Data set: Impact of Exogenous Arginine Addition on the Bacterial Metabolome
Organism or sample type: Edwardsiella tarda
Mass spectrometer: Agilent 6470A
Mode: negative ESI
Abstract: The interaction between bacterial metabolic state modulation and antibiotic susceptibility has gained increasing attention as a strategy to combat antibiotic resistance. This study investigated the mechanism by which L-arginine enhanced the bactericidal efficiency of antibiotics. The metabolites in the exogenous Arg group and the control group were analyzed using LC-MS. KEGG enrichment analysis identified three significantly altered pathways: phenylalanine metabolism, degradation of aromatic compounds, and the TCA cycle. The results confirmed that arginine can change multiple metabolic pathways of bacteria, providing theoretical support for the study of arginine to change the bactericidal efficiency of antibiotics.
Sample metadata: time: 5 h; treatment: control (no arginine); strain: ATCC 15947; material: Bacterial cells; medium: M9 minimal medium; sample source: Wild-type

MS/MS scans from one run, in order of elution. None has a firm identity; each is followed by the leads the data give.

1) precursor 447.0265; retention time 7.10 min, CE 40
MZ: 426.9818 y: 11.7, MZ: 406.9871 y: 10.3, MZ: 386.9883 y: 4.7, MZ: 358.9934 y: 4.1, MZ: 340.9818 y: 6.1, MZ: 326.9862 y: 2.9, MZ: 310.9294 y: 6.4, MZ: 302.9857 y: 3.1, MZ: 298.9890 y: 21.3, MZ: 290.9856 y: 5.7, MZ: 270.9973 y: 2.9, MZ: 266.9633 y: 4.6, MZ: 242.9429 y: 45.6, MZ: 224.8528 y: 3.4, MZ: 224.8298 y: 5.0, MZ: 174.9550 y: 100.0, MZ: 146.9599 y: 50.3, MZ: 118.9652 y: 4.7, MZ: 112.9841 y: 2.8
Reads as inorganic or metal-containing ion. Confidence 0.80. The spectrum may be mixed.

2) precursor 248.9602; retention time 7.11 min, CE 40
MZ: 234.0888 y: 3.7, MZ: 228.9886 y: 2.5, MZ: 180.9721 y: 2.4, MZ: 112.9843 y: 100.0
Reads as salt cluster ion (C4O4F6Na-). Confidence 0.97.

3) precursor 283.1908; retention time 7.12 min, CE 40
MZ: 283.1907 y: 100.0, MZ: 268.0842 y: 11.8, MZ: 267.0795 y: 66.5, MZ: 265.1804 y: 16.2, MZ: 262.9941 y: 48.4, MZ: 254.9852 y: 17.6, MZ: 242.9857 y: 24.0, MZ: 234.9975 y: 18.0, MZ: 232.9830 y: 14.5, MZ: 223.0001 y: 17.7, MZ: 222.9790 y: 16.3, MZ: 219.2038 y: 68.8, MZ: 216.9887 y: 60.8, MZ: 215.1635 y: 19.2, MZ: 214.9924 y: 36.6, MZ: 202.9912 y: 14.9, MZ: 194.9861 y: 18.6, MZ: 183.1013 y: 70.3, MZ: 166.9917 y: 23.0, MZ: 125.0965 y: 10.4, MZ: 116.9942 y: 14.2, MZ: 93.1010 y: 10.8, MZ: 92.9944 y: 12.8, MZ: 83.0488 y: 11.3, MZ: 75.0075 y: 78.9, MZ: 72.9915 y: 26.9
Ion C16H27O4-, likely [M-H]- of C16H28O4; structure open. The spectrum may be mixed.

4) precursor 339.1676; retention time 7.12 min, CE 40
MZ: 339.1646 y: 100.0 id: C15H31O4S2- (precursor), MZ: 318.9792 y: 16.3, MZ: 298.9935 y: 12.3, MZ: 290.9863 y: 12.5, MZ: 288.9891 y: 5.5, MZ: 278.9857 y: 12.5, MZ: 270.9971 y: 3.1, MZ: 268.9836 y: 4.0, MZ: 250.9931 y: 6.6, MZ: 218.8672 y: 3.7, MZ: 217.9647 y: 6.7, MZ: 217.9395 y: 29.3, MZ: 216.1581 y: 2.9, MZ: 202.9911 y: 3.1, MZ: 183.0097 y: 5.8, MZ: 182.9867 y: 2.7, MZ: 174.8776 y: 6.4, MZ: 172.1402 y: 3.0, MZ: 171.1380 y: 63.3 id: C10H19O2- (C5H12O2S2 lost), MZ: 167.0099 y: 4.4, MZ: 130.8871 y: 4.0, MZ: 110.9840 y: 3.7, MZ: 96.9588 y: 96.5 id: HO4S-, MZ: 78.9577 y: 5.8
Ion C15H31O4S2-, likely [M-H]- of C15H32O4S2; structure open. This scan alone may not settle the call. Confidence 0.75. The spectrum may be mixed.
Candidates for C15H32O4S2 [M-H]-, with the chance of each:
CCCCCCCCCCCCSCCCOS(=O)(=O)O (in silico) (0.14)
something else (0.86)

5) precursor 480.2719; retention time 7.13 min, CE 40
MZ: 480.2732 y: 55.6 id: C22H43NO8P- (precursor), MZ: 460.9941 y: 5.2, MZ: 440.9841 y: 4.1, MZ: 283.2272 y: 100.0 id: C17H31O3- (C5H12NO5P lost), MZ: 283.1927 y: 5.2, MZ: 281.2150 y: 4.7, MZ: 253.2148 y: 4.9 id: C16H29O2-, MZ: 214.0479 y: 4.4 id: C5H13NO6P-, MZ: 207.8992 y: 5.1, MZ: 196.0371 y: 5.3 id: C5H11NO5P-, MZ: 120.9836 y: 3.3, MZ: 107.0416 y: 2.9, MZ: 78.9576 y: 17.5 id: O3P-, MZ: 51.0131 y: 3.1
Ion C22H43NO8P-, likely [M-H]- of C22H44NO8P; structure open. Confidence 0.96. The spectrum may be mixed.

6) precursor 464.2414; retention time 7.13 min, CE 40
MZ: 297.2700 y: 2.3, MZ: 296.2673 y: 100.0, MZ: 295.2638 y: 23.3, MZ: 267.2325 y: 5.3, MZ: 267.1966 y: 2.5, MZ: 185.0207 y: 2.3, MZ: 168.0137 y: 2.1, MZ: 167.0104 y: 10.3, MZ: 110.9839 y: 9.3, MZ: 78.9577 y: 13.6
Composition C21H39NO8P-; not identified further. This scan alone may not settle the call. The spectrum may be mixed.

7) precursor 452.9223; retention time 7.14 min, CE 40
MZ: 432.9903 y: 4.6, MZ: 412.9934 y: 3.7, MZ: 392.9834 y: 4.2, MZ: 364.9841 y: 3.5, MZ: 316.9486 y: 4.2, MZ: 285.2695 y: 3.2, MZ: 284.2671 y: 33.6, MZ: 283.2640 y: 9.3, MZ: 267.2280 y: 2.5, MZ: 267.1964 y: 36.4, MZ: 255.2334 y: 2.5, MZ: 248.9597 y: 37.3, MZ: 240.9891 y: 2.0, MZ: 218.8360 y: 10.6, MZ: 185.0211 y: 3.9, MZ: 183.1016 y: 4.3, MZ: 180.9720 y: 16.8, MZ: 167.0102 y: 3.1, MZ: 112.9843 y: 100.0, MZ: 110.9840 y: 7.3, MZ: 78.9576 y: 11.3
Reads as inorganic or metal-containing ion. Confidence 0.80. The spectrum may be mixed.

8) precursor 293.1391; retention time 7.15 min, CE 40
MZ: 293.1401 y: 100.0 id: C16H21O5- (precursor), MZ: 272.9950 y: 13.4, MZ: 265.9728 y: 3.3, MZ: 264.9922 y: 3.6, MZ: 252.9880 y: 16.2, MZ: 249.1280 y: 3.9, MZ: 244.9833 y: 6.1, MZ: 237.0770 y: 3.8 id: C12H13O5- (C4H8 lost), MZ: 236.1053 y: 5.1 id: C13H16O4-•, MZ: 233.0033 y: 4.5, MZ: 228.9875 y: 3.7, MZ: 225.0910 y: 8.6 id: C15H13O2- (CH8O3 lost), MZ: 224.9981 y: 3.2, MZ: 221.1545 y: 8.0 id: C14H21O2- (C2O3 lost), MZ: 220.1445 y: 4.2 id: C14H20O2-•, MZ: 218.1190 y: 36.6, MZ: 216.9879 y: 3.4, MZ: 212.9939 y: 3.2, MZ: 193.1581 y: 6.4 id: C13H21O- (C3O4 lost), MZ: 193.0861 y: 8.3 id: C11H13O3- (C5H8O2 lost), MZ: 192.1140 y: 2.9, MZ: 191.0704 y: 27.6 id: C11H11O3- (C5H10O2 lost), MZ: 181.1006 y: 4.6 id: C14H13- (C2H8O5 lost), MZ: 176.9952 y: 3.2, MZ: 163.0026 y: 25.6, MZ: 157.0110 y: 4.7, MZ: 147.0802 y: 9.1 id: C10H11O- (C6H10O4 lost), MZ: 128.9939 y: 3.6, MZ: 119.0125 y: 8.0, MZ: 108.0208 y: 3.2, MZ: 96.9585 y: 3.9, MZ: 96.0052 y: 3.0, MZ: 92.9944 y: 6.3, MZ: 91.0174 y: 7.3, MZ: 89.0229 y: 6.5 id: C3H5O3-, MZ: 68.9945 y: 4.1
Ion C16H21O5-, likely [M-H]- of C16H22O5; structure open. Confidence 0.86. The spectrum may be mixed.

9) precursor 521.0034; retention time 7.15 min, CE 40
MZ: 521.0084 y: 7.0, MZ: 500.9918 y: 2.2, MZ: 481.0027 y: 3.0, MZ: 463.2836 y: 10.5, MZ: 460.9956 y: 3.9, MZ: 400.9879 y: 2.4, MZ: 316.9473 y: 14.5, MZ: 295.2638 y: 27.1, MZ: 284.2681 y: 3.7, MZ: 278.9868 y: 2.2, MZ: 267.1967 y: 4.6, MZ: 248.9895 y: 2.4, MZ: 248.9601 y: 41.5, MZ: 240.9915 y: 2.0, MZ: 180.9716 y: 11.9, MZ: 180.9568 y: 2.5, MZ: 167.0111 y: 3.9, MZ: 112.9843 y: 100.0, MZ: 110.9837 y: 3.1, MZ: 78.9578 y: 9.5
Reads as inorganic or metal-containing ion. Confidence 0.80. The spectrum may be mixed.

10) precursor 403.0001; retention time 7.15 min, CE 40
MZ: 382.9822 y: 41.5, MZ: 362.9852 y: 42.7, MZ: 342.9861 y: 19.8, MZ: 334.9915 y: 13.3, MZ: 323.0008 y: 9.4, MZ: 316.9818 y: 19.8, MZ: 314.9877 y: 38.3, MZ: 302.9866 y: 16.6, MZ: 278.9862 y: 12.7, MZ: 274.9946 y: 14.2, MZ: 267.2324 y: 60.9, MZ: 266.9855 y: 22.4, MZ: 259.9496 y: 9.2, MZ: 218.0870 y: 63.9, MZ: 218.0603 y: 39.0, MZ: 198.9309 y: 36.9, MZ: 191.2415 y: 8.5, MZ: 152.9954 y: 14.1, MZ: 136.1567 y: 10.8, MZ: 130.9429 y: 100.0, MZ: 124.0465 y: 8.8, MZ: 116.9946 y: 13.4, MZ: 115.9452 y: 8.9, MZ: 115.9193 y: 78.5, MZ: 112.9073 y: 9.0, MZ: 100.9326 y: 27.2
Reads as inorganic or metal-containing ion. This scan alone may not settle the call. Confidence 0.78. The spectrum may be mixed.

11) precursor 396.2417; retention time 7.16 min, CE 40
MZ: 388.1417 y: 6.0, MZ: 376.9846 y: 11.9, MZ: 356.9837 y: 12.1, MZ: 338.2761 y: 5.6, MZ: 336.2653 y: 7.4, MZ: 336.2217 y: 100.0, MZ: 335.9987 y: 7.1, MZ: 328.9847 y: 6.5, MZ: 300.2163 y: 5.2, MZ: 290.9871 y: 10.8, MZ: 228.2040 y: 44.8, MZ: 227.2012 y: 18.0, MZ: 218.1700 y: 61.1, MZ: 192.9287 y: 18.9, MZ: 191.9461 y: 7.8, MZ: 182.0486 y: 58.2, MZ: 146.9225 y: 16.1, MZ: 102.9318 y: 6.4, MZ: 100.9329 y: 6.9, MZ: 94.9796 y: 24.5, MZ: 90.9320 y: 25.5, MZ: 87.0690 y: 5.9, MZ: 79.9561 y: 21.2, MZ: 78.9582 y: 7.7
Tentative formulas, best first: C18H38NO6S-, score 0.23. The spectrum may be mixed.

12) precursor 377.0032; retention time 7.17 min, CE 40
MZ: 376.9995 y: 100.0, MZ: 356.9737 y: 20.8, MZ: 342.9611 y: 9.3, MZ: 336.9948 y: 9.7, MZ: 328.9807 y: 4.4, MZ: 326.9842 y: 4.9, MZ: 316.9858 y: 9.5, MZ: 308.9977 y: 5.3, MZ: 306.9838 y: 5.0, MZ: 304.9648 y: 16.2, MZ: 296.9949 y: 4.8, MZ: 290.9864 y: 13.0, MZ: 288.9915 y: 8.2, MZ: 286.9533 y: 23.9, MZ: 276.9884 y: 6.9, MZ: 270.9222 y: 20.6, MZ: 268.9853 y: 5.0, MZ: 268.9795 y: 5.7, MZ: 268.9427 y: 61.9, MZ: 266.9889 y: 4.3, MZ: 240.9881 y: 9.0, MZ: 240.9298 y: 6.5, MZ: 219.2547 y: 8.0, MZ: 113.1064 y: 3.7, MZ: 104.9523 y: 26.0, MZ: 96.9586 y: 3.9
Reads as inorganic or metal-containing ion. Confidence 0.80.

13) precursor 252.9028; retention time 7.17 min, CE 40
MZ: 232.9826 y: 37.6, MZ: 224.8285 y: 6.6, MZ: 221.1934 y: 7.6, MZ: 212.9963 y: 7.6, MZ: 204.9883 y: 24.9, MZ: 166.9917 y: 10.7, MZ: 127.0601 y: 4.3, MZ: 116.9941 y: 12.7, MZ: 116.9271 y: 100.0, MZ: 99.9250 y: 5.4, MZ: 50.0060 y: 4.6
Reads as inorganic or metal-containing ion. Confidence 0.80. The spectrum may be mixed.

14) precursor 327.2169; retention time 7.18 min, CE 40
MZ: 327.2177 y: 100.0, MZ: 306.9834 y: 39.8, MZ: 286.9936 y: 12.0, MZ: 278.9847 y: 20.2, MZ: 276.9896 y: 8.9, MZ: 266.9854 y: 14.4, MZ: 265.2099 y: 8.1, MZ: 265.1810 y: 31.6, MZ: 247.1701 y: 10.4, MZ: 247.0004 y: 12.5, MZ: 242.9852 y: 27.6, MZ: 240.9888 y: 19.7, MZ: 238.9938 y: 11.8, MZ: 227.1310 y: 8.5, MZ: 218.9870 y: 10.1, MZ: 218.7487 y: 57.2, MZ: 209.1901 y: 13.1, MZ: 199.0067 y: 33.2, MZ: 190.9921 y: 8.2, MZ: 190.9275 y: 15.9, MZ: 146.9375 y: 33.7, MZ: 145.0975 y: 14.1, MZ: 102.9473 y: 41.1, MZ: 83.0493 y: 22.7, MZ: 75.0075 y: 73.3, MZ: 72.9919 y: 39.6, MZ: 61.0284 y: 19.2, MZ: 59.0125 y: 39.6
Best ion formula, uncertain: C18H31O5-. The spectrum may be mixed.

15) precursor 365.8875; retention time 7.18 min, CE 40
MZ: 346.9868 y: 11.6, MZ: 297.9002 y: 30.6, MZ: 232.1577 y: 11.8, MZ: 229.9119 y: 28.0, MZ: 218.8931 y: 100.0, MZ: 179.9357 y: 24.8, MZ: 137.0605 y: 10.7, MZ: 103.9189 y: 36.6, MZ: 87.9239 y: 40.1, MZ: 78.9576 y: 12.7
Reads as inorganic or metal-containing ion. Confidence 0.80.
